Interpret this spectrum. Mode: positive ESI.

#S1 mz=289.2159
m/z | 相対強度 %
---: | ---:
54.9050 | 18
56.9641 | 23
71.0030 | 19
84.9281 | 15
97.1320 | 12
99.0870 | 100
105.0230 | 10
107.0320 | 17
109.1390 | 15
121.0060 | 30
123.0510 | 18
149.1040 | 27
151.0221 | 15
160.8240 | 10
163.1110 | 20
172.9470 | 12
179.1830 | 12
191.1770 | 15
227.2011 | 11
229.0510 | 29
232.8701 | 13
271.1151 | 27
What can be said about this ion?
Ion formula probably C19H29O2+. Some main peaks are unassigned, so the spectrum may be mixed. Retention time: 34.9 min.

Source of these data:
Source: Homo sapiens
Acquired on: Orbitrap Eclipse
Sample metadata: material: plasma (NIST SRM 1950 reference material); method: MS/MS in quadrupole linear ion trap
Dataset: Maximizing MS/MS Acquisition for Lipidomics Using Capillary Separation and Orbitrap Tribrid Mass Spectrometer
